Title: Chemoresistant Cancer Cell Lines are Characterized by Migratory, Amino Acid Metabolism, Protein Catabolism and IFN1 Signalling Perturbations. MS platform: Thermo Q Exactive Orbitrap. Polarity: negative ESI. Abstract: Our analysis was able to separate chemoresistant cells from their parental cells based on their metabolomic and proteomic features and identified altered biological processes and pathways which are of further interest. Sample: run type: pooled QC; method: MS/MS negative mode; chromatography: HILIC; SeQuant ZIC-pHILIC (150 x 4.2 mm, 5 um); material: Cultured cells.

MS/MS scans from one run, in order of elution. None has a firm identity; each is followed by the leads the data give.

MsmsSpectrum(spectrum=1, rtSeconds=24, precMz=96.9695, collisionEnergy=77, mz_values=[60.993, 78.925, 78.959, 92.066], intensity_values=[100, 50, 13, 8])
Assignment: Ion formula probably CH2ClO3-. Confidence 0.53.
Annotated peaks: 60.993 CHO3-; 78.959 CClO2-
Chance of each structure for CH3ClO3 [M-H]-: chloromethanetriol, OC(O)(O)Cl (19%); not listed (81%)

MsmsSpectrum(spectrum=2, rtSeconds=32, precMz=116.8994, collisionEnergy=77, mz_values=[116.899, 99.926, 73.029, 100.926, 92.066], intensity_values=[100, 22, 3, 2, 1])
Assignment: Likely inorganic or metal-containing ion. Confidence 0.80.

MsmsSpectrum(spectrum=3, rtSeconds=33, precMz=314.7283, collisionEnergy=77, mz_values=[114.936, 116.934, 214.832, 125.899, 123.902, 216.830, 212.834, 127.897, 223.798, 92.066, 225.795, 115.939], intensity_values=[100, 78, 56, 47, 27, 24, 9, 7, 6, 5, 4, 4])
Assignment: Likely inorganic or metal-containing ion. Confidence 0.80.

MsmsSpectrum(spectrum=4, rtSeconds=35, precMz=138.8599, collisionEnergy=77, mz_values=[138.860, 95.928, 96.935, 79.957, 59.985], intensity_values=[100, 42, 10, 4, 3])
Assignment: Likely inorganic or metal-containing ion. Confidence 0.80.

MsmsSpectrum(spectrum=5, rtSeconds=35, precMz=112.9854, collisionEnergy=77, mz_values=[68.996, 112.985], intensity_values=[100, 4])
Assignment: [M-H]- of C2HF3O2, probably Trifluoroacetic acid, O=C(O)C(F)(F)F. Class: Carboxylic acids and derivatives. Confidence 0.74.
Annotated peaks: 68.996 CF3-; 112.985 precursor
Chance of each structure for C2HF3O2 [M-H]-: Trifluoroacetic acid, O=C(O)C(F)(F)F (74%); not listed (26%)

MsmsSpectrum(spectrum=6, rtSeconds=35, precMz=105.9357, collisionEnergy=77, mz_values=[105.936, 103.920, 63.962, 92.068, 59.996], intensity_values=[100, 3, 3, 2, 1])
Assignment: Likely inorganic or metal-containing ion. Confidence 0.80.

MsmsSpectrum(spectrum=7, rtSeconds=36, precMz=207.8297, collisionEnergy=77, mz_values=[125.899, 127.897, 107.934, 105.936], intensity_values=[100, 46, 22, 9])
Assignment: Likely inorganic or metal-containing ion. Confidence 0.80.

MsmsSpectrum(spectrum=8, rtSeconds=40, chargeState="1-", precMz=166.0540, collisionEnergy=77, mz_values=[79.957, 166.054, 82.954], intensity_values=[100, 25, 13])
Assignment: Tentative formulas, best first: C5H12NO3S-, score 0.83. Top candidate: [M-H]- of C5H13NO3S. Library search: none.

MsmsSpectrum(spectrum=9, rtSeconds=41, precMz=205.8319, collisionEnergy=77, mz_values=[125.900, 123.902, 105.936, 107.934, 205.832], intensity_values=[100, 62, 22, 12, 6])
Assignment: Likely inorganic or metal-containing ion. Confidence 0.80.

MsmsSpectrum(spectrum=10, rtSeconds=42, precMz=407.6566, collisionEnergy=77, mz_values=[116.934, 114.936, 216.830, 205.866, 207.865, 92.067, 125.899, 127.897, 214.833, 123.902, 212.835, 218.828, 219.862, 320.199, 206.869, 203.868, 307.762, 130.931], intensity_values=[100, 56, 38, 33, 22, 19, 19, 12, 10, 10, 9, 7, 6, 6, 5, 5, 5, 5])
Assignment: Likely inorganic or metal-containing ion. Confidence 0.80.

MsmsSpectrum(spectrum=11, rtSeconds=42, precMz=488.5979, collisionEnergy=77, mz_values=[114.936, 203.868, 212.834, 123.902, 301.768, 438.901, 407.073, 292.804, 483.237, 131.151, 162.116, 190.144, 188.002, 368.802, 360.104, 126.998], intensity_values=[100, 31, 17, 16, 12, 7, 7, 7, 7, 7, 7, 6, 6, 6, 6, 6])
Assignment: Likely inorganic or metal-containing ion. Confidence 0.80.

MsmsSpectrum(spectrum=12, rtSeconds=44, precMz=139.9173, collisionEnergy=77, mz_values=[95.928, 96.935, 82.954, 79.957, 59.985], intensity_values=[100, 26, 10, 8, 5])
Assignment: Likely inorganic or metal-containing ion. Confidence 0.80.

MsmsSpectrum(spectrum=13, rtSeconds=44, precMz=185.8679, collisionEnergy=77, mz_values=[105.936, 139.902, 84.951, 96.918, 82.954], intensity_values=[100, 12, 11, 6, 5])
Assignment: Likely inorganic or metal-containing ion. Confidence 0.80.

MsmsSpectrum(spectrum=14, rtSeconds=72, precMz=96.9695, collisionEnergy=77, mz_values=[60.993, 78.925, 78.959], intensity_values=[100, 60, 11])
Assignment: Ion formula probably CH2ClO3-. Confidence 0.53.
Annotated peaks: 60.993 CHO3-; 78.959 CClO2-
Chance of each structure for CH3ClO3 [M-H]-: chloromethanetriol, OC(O)(O)Cl (31%); not listed (69%)

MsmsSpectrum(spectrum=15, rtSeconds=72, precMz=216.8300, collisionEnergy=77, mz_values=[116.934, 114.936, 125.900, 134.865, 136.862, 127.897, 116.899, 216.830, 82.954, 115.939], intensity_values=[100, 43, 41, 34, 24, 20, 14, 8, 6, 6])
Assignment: Likely inorganic or metal-containing ion. Confidence 0.80.

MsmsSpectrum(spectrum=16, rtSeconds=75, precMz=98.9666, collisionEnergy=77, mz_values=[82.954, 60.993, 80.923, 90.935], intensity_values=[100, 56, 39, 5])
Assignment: Likely inorganic or metal-containing ion. Confidence 0.80.

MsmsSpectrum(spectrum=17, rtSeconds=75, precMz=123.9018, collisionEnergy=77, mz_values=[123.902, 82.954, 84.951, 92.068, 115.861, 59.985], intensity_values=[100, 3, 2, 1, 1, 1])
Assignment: Likely inorganic or metal-containing ion. Confidence 0.65.

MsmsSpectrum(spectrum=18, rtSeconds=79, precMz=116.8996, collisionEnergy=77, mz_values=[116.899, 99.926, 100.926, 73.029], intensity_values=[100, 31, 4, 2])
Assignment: Likely inorganic or metal-containing ion. Confidence 0.80.

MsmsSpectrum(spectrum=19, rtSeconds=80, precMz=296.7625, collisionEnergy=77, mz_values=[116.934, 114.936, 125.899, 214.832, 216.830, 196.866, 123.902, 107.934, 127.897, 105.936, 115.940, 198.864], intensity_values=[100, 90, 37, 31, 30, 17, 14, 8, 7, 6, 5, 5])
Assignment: Likely inorganic or metal-containing ion. Confidence 0.80.

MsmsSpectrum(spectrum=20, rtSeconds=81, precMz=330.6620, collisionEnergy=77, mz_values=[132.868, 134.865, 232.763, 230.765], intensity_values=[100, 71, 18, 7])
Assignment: Likely inorganic or metal-containing ion. Confidence 0.80.

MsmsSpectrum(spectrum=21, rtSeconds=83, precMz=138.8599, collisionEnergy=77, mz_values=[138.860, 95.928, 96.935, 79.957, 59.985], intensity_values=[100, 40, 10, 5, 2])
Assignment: Likely inorganic or metal-containing ion. Confidence 0.80.

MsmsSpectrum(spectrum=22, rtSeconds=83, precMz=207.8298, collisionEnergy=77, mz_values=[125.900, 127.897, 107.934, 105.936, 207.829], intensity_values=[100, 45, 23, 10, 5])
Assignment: Likely inorganic or metal-containing ion. Confidence 0.80.

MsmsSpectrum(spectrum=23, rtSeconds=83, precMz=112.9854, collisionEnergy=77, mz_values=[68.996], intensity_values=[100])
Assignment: [M-H]- of C2HF3O2, probably Trifluoroacetic acid, O=C(O)C(F)(F)F. Class: Carboxylic acids and derivatives. Confidence 0.77.
Annotated peaks: 68.996 CF3-
Chance of each structure for C2HF3O2 [M-H]-: Trifluoroacetic acid, O=C(O)C(F)(F)F (77%); not listed (23%)

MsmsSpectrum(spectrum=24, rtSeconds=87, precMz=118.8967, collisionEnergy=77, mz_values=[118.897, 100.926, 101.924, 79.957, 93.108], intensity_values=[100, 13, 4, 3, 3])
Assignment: Likely inorganic or metal-containing ion. Confidence 0.80.

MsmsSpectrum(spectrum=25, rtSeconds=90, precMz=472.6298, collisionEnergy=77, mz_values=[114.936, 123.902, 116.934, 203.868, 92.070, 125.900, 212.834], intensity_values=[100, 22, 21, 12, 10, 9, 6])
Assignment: Likely inorganic or metal-containing ion. Confidence 0.80.
